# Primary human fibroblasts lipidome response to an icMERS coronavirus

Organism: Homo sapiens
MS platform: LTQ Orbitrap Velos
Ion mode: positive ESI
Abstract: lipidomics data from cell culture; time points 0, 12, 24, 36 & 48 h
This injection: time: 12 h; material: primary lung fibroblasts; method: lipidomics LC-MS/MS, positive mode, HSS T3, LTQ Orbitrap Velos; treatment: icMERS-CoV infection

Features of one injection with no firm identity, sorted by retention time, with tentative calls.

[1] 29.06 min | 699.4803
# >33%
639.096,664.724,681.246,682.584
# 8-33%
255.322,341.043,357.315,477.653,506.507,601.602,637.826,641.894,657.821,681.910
Best ion formula, uncertain: C40H68NaO8+. Some main peaks are unassigned, so the spectrum may be mixed.

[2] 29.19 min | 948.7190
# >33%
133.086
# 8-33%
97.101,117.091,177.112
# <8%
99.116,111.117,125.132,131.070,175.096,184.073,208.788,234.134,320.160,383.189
Tentatively CCCCCCCCCCCCCCCCCCOCCOCCOCCOCCOCCOCCOCCOCCOCCOCCOCCOCCOCCOCCOCCO or a related isomer (C48H98O16, [M+NH4]+).
Peak formulas, by exact mass: 97.101 C7H13+; 111.117 C8H15+; 117.091 C6H13O2+; 131.070 C6H11O3+; 133.086 C6H13O3+; 175.096 C8H15O4+; 177.112 C8H17O4+
Chance of each structure for C48H98O16 [M+NH4]+: CCCCCCCCCCCCCCCCCCOCCOCCOCCOCCOCCOCCOCCOCCOCCOCCOCCOCCOCCOCCOCCO, p=61%; not listed, p=39%

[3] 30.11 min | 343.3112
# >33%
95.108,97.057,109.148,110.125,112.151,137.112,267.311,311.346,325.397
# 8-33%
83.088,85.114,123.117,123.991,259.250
Fragments with one fitting formula: 123.117 C9H15+.

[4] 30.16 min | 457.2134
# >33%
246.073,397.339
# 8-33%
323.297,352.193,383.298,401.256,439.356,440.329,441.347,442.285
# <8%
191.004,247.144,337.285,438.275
Best ion formula, uncertain: C29H25N6+. A better scan would help confirm this. Some main peaks are unassigned, so the spectrum may be mixed.

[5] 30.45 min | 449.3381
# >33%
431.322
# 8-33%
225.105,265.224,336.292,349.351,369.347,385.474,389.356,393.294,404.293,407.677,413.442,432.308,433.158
Best ion formula, uncertain: C26H45N2O4+.

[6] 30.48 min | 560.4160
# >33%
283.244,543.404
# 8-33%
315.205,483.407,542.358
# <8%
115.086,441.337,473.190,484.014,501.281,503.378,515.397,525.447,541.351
Best ion formula, uncertain: C30H58NO8+. A better scan would help confirm this.

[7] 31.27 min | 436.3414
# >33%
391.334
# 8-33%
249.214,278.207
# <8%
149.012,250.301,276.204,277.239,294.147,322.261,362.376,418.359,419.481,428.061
Best ion formula, uncertain: C26H46NO4+. A better scan would help confirm this. Some main peaks are unassigned, so the spectrum may be mixed.

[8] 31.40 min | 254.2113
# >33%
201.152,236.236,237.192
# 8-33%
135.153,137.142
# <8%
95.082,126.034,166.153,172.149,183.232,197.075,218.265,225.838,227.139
Composition C15H28NO2+; not identified further. A better scan would help confirm this. Some main peaks are unassigned, so the spectrum may be mixed.

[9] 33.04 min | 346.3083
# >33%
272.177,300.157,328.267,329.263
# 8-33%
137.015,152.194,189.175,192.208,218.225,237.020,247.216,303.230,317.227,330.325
Composition C21H41NNaO+; not identified further. This ion alone may not settle the call. Some main peaks are unassigned, so the spectrum may be mixed.

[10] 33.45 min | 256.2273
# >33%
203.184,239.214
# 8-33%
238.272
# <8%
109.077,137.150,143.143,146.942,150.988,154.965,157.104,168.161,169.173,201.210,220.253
Composition C15H30NO2+; not identified further. A better scan would help confirm this. Some main peaks are unassigned, so the spectrum may be mixed.

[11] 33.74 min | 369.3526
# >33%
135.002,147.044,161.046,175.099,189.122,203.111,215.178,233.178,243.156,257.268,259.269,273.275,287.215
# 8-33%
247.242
Composition C27H45+; not identified further. A better scan would help confirm this. Some main peaks are unassigned, so the spectrum may be mixed.

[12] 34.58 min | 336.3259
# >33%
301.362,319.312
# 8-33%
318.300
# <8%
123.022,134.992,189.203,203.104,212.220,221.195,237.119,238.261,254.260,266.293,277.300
Composition C22H42NO+; not identified further. A better scan would help confirm this. Some main peaks are unassigned, so the spectrum may be mixed.

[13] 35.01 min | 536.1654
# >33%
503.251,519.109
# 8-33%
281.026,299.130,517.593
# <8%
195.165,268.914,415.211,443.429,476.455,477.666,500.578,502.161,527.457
Likely siloxane background ion. A better scan would help confirm this.

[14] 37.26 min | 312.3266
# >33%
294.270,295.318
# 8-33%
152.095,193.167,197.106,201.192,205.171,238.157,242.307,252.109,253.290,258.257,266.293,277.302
Best ion formula, uncertain: C20H42NO+. A better scan would help confirm this. Some main peaks are unassigned, so the spectrum may be mixed.

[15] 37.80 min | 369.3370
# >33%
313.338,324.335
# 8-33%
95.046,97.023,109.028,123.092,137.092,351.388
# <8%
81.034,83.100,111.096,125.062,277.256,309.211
Composition C23H45O3+; not identified further. A better scan would help confirm this. Some main peaks are unassigned, so the spectrum may be mixed.
